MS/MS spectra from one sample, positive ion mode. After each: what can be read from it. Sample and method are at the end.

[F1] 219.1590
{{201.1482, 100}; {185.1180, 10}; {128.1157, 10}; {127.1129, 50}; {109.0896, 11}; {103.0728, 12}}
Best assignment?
Tentatively the lipid MG 8:0 (C11H22O4, [M+H]+). Confidence 0.58. Observed at 260 s.
Peak assignments: 201.1482 = C11H21O3+ | 185.1180 = C10H17O3+

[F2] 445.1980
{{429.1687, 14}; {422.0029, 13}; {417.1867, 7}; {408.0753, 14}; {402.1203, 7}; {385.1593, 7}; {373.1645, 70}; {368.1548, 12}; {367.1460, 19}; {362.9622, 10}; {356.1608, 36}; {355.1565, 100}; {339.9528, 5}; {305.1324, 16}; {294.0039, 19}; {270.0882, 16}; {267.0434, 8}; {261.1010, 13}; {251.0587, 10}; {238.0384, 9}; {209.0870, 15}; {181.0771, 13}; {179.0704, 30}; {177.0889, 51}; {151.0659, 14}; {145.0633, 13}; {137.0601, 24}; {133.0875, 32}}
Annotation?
Tentative composition C23H29N2O7+. This scan alone may not settle the call. Observed at 219 s.

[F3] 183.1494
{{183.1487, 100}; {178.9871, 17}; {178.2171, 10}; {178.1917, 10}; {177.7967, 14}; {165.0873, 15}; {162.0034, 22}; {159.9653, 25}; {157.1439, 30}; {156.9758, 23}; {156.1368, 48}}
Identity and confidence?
The ion is C10H19N2O+. This scan alone may not settle the call. Observed at 201 s.

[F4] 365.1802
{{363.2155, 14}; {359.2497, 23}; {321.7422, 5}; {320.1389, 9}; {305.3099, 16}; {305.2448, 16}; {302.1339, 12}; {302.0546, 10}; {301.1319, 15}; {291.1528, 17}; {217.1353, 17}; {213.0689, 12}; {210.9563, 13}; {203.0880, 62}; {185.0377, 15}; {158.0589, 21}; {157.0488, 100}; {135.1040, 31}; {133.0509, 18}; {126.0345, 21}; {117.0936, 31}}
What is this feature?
The ion is C16H29O9+. This scan alone may not settle the call. Much of the strong signal is not assigned to this ion. Observed at 242 s.

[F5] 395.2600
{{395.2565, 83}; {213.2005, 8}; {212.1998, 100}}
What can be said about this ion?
Tentative composition C18H39N2O5S+. This scan alone may not settle the call. Confidence 0.67. Observed at 247 s.
Candidates for C18H38N2O5S [M+H]+, with the chance of each: 23% CCCCCCCCCC(=O)NCCC[N+](C)(C)CC(O)CS(=O)(=O)[O-] | 77% other
Peak assignments: 395.2565 = C18H39N2O5S+ precursor | 212.1998 = C13H26NO+

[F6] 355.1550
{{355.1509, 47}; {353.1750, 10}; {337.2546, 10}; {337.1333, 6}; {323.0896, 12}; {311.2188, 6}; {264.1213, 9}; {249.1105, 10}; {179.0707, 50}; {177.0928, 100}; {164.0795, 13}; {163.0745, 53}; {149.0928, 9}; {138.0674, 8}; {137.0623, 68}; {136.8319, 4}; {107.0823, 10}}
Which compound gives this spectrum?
The ion is C21H23O5+. This scan alone may not settle the call. Much of the strong signal is not assigned to this ion. Observed at 254 s.

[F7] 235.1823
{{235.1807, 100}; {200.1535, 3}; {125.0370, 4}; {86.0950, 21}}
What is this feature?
Tentative composition C14H23N2O+. This scan alone may not settle the call. Observed at 274 s.

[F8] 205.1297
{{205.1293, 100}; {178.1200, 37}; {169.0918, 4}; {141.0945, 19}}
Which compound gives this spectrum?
Tentative composition C10H18N2NaO+. This scan alone may not settle the call. Confidence 0.88. Observed at 200 s.
Peak assignments: 205.1293 = C10H18N2NaO+ precursor | 178.1200 = C9H17NNaO+

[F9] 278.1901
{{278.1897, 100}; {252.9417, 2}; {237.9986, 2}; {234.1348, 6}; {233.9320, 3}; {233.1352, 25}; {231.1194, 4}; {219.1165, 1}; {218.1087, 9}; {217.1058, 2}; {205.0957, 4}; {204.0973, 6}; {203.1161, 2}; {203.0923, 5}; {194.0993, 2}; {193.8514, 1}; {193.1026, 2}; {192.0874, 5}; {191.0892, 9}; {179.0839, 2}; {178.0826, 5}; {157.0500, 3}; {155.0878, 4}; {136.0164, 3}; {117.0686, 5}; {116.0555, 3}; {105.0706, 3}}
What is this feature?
The ion is C20H24N+. This scan alone may not settle the call. Observed at 249 s.

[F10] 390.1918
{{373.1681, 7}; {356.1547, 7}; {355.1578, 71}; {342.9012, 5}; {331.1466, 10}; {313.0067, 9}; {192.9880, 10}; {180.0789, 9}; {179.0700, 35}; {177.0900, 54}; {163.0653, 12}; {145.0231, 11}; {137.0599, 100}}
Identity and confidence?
Tentatively Tetrahydrocurcumin, COc1cc(CCC(=O)CC(=O)CCc2ccc(O)c(OC)c2)ccc1O or a related isomer (C21H24O6, [M+NH4]+). This scan alone may not settle the call. Confidence 0.54. Observed at 254 s.
Candidates for C21H24O6 [M+NH4]+, with the chance of each: 31% Tetrahydrocurcumin, COc1cc(CCC(=O)CC(=O)CCc2ccc(O)c(OC)c2)ccc1O | 16% COc1ccc(CCC(=O)CC(=O)CCc2ccc(O)c(OC)c2)cc1O | 6% COc1cc(CCC(=O)CC(=O)CCc2ccc(O)c(CO)c2)ccc1O | 4% COc1cc(CCC(=O)CC(=O)CCc2ccc(CO)c(O)c2)ccc1O | 43% other
Peak assignments: 179.0700 = C10H11O3+ | 177.0900 = C11H13O2+ | 137.0599 = C8H9O2+

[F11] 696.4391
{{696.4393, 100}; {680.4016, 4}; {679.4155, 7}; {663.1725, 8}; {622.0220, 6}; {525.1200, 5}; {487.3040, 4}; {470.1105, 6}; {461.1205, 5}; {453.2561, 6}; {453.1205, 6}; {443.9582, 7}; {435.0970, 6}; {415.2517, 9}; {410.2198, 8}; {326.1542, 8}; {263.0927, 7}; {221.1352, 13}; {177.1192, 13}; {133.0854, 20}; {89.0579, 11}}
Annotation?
Tentative composition C30H66NO16+. This scan alone may not settle the call. Observed at 195 s.

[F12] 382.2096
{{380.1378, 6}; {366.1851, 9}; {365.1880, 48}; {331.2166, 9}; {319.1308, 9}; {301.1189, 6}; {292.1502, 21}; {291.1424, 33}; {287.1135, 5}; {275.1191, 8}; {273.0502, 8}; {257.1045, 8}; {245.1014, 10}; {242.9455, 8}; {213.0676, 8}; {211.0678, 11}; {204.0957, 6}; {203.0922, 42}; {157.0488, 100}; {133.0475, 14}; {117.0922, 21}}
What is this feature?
C16H32NO9+; most likely C16H28O9 as [M+NH4]+. No structure assigned. This scan alone may not settle the call. Confidence 0.82. Observed at 242 s.
Peak assignments: 291.1424 = C13H23O7+ | 287.1135 = C13H19O7+ | 203.0922 = C9H15O5+ | 157.0488 = C7H9O4+

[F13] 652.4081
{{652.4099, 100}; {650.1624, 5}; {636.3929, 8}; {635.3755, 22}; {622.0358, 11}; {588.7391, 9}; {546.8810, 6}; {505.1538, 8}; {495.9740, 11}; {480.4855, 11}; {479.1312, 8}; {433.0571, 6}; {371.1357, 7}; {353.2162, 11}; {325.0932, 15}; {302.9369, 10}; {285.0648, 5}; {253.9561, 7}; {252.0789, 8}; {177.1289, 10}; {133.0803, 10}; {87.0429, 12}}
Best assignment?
The ion is C28H62NO15+. This scan alone may not settle the call. Observed at 192 s.

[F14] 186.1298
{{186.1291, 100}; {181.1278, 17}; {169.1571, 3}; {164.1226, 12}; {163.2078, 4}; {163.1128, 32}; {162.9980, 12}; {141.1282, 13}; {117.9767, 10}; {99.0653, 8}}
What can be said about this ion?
No annotation. Observed at 214 s.

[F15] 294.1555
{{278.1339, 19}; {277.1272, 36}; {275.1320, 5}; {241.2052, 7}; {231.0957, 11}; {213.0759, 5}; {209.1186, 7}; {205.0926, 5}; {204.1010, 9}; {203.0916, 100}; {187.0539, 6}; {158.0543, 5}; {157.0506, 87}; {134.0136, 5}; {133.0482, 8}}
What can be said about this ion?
Tentatively Triethyl citrate, CCOC(=O)CC(O)(CC(=O)OCC)C(=O)OCC or a related isomer (C12H20O7, [M+NH4]+). Confidence 0.63. Observed at 233 s.
Candidates for C12H20O7 [M+NH4]+, with the chance of each: 44% Triethyl citrate, CCOC(=O)CC(O)(CC(=O)OCC)C(=O)OCC | 12% CCOC(=O)C1OC(C)(OCC)OC1C(=O)OCC | 8% CCOC(=O)C(O)C1CCC(C(O)C(=O)OCC)O1 | 7% triethyl 1-hydroxypropane-1,2,3-tricarboxylate, CCOC(=O)CC(C(=O)OCC)C(O)C(=O)OCC | 5% diethyl 3-hydroxy-3-(2-methoxyacetyl)pentanedioate, CCOC(=O)CC(O)(CC(=O)OCC)C(=O)COC | 24% other
Peak assignments: 277.1272 = C12H21O7+ | 213.0759 = C10H13O5+ | 204.1010 = C12H14NO2+ | 203.0916 = C9H15O5+ | 157.0506 = C7H9O4+ | 133.0482 = C5H9O4+

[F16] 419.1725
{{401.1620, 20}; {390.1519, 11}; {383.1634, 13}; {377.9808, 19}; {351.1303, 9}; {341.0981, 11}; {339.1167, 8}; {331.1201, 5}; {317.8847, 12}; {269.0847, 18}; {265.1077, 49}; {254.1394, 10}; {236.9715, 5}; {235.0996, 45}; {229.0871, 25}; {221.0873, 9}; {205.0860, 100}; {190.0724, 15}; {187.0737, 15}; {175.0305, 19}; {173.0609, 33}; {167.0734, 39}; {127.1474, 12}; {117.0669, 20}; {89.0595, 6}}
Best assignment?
Likely syringaresinol, COc1cc(C2OCC3C(c4cc(OC)c(O)c(OC)c4)OCC23)cc(OC)c1O or a close isomer (C22H26O8, [M+H]+). This scan alone may not settle the call. Confidence 0.82. Observed at 196 s.
Candidates for C22H26O8 [M+H]+, with the chance of each: 32% syringaresinol, COc1cc(C2OCC3C(c4cc(OC)c(O)c(OC)c4)OCC23)cc(OC)c1O | 3% COc1cc(C2OCC3C(c4cc(O)c(OC)c(OC)c4)OCC23)cc(OC)c1O (in silico) | 65% other
Peak assignments: 401.1620 = C22H25O7+ | 265.1077 = C14H17O5+ | 229.0871 = C14H13O3+ | 205.0860 = C12H13O3+ | 173.0609 = C11H9O2+ | 127.1474 = C9H19+ | 89.0595 = C4H9O2+

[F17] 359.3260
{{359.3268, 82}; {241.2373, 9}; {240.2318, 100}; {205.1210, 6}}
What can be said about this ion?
Tentative composition C20H43N2O3+. This scan alone may not settle the call. Confidence 0.79. Observed at 275 s.
Peak assignments: 359.3268 = C20H43N2O3+ precursor | 240.2318 = C15H30NO+

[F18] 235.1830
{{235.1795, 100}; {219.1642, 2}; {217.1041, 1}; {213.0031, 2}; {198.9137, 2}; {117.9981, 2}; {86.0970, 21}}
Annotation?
Fragments with one fitting formula: 86.0970 C5H12N+. Tentative formulas, best first: C11H27N2OS+ (55% of fragment height). Observed at 257 s.

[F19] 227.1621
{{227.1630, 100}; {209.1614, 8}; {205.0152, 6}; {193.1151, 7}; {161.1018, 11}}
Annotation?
Tentative composition C13H23O3+. This scan alone may not settle the call. Observed at 272 s.

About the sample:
Sample origin: Homo sapiens
MS platform: maXis
Preparation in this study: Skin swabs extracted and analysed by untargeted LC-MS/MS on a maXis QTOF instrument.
Clinical group: healthy
Material: skin swab
Data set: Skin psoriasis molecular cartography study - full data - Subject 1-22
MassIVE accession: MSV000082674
